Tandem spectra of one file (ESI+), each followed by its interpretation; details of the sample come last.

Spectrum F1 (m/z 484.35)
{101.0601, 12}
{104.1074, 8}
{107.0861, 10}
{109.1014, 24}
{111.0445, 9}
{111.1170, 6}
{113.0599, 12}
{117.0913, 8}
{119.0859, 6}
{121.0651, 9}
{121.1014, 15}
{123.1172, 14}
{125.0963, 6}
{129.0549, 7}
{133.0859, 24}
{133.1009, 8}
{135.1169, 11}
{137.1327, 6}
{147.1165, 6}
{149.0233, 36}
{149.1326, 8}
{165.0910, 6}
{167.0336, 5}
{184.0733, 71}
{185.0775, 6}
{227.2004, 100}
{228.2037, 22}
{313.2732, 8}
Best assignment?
Small ions: 123.1172 C9H15+, 121.1014 C9H13+, 109.1014 C8H13+. Retention time: 22.0 min.

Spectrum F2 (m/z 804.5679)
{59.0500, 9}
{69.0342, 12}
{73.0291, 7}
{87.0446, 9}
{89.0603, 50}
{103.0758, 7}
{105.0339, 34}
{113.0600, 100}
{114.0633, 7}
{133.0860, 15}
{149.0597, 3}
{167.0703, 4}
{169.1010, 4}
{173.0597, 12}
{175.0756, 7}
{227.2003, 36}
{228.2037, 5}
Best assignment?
Small ions: 113.0600 C6H9O2+, 89.0603 C4H9O2+, 69.0342 C4H5O+. Retention time: 22.0 min.

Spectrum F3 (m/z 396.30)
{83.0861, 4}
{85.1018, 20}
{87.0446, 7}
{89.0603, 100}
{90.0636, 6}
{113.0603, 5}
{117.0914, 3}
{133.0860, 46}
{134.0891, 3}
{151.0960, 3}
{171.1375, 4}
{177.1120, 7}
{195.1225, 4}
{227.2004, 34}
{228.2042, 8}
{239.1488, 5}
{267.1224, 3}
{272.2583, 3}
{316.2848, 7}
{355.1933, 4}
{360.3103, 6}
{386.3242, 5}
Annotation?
Small ions: 89.0603 C4H9O2+, 87.0446 C4H7O2+, 85.1018 C6H13+. Retention time: 22.0 min.

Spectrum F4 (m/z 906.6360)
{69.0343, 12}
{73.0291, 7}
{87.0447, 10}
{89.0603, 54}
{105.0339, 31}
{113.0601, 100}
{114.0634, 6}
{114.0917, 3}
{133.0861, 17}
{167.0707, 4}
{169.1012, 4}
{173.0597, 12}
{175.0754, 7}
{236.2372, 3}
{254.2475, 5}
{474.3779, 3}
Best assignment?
Small ions: 113.0601 C6H9O2+, 89.0603 C4H9O2+, 69.0343 C4H5O+. Retention time: 22.0 min.

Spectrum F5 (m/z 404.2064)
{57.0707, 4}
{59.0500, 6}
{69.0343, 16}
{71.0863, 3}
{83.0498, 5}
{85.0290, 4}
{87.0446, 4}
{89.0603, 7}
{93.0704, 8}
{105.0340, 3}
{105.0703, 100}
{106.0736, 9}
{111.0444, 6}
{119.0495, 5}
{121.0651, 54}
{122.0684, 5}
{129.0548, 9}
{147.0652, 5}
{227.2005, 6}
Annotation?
Small ions: 121.0651 C8H9O+, 105.0703 C8H9+, 69.0343 C4H5O+. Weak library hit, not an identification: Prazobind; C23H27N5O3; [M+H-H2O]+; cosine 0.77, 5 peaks. Retention time: 22.0 min.

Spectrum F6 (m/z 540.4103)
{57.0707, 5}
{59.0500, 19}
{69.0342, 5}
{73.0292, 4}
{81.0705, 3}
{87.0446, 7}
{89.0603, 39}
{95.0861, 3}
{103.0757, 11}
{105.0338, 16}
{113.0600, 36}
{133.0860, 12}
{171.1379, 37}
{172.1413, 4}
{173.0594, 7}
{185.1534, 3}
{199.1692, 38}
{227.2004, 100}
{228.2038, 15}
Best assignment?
Small ions: 113.0600 C6H9O2+, 89.0603 C4H9O2+, 59.0500 C3H7O+. Retention time: 22.0 min.

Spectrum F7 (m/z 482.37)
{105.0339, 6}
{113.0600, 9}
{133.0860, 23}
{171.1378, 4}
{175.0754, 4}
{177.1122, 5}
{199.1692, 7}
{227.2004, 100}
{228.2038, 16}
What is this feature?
Small ions: 113.0600 C6H9O2+. Retention time: 22.0 min.

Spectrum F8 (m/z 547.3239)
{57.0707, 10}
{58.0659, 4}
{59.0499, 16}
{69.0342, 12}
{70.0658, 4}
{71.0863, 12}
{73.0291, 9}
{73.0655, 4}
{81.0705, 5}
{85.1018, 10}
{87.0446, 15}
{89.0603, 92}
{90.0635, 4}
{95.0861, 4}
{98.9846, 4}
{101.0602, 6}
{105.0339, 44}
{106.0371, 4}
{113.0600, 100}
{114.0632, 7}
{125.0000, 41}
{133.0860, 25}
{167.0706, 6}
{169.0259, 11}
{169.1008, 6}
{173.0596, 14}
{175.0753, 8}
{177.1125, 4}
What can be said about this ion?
Small ions: 113.0600 C6H9O2+, 89.0603 C4H9O2+, 59.0499 C3H7O+. Retention time: 22.0 min.

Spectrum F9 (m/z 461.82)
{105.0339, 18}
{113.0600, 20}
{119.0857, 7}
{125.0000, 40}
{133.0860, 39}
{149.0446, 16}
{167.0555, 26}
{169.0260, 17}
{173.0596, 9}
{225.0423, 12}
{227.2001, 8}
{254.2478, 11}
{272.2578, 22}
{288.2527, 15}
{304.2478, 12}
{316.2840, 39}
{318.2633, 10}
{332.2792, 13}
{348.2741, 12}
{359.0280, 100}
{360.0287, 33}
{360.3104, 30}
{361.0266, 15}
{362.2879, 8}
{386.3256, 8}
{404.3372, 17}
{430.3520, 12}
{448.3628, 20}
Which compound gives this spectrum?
Small ions: 119.0857 C9H11+, 113.0600 C6H9O2+. Retention time: 22.1 min.

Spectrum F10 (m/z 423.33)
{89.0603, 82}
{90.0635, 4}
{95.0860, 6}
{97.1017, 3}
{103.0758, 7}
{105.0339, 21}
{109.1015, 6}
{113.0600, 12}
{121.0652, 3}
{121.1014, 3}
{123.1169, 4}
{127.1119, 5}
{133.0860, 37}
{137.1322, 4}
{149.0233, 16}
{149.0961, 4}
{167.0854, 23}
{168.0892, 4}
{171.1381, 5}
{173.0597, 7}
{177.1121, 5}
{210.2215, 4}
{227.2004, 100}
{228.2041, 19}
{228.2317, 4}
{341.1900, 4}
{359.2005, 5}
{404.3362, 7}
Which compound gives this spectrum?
Small ions: 113.0600 C6H9O2+, 103.0758 C5H11O2+, 89.0603 C4H9O2+. Retention time: 22.1 min.

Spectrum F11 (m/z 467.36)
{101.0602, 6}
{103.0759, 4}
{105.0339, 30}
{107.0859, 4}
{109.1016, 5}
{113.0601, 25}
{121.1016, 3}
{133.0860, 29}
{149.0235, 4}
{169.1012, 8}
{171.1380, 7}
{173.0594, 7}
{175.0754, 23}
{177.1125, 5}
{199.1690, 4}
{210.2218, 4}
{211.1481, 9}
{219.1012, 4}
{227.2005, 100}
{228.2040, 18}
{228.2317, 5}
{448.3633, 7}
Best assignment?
Small ions: 113.0601 C6H9O2+, 101.0602 C5H9O2+. Retention time: 22.1 min.

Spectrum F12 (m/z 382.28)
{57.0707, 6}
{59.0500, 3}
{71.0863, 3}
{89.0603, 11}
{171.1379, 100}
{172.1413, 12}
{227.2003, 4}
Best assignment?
Small ions: 89.0603 C4H9O2+, 57.0707 C4H9+. Retention time: 22.1 min.

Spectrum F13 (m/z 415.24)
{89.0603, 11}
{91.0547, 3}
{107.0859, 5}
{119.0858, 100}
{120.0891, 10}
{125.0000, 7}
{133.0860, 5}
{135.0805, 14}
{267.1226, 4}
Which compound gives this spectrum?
Small ions: 119.0858 C9H11+, 89.0603 C4H9O2+. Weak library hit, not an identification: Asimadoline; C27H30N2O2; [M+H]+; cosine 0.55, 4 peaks. Retention time: 22.1 min.

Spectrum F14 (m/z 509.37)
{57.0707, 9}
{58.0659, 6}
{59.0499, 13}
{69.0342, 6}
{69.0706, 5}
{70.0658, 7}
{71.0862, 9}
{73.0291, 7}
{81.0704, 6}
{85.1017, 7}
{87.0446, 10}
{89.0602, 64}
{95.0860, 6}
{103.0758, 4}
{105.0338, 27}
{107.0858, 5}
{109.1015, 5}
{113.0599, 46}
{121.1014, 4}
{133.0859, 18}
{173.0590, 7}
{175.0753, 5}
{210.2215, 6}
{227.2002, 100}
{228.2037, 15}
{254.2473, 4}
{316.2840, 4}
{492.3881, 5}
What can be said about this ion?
Small ions: 113.0599 C6H9O2+, 89.0602 C4H9O2+, 59.0499 C3H7O+. Retention time: 22.1 min.

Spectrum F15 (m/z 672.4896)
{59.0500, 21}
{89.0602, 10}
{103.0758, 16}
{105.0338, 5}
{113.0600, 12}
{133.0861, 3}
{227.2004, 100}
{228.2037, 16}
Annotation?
Small ions: 113.0600 C6H9O2+, 103.0758 C5H11O2+, 59.0500 C3H7O+. Retention time: 22.1 min.

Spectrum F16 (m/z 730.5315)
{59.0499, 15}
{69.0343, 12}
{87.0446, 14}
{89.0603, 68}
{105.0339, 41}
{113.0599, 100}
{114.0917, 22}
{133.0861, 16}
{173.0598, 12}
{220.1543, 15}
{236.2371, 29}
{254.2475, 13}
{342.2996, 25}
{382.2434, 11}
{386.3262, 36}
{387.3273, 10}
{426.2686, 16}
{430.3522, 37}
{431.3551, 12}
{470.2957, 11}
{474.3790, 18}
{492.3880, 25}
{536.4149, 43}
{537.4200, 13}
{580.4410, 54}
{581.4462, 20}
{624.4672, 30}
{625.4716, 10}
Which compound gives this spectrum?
Small ions: 114.0917 C6H12NO+, 113.0599 C6H9O2+, 89.0603 C4H9O2+. Retention time: 22.1 min.

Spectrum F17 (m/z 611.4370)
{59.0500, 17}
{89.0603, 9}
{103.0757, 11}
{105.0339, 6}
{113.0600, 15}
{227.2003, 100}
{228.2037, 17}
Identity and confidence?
Small ions: 113.0600 C6H9O2+, 103.0757 C5H11O2+, 59.0500 C3H7O+. Retention time: 22.1 min.

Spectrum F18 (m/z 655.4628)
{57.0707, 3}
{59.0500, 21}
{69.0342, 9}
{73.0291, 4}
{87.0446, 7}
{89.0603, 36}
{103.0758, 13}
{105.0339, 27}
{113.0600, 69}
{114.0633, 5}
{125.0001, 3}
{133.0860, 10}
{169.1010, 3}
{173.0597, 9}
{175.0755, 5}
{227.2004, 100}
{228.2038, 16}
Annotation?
Small ions: 113.0600 C6H9O2+, 89.0603 C4H9O2+, 59.0500 C3H7O+. Retention time: 22.1 min.

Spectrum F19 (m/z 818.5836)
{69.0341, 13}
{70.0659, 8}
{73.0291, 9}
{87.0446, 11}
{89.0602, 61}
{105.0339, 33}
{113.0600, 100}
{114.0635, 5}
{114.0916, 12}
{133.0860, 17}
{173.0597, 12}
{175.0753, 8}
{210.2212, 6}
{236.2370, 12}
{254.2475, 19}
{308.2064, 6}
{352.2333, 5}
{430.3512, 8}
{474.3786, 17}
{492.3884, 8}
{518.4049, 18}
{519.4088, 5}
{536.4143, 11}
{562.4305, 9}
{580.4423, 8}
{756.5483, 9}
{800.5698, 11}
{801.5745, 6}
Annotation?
Small ions: 113.0600 C6H9O2+, 89.0602 C4H9O2+, 69.0341 C4H5O+. Retention time: 22.1 min.

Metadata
Species: Theonella swinhoei
Mass spectrometer: Q Exactive
Preparation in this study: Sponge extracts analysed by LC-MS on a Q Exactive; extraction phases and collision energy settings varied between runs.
Title: Theonella swinhoei (white chemotype)
MassIVE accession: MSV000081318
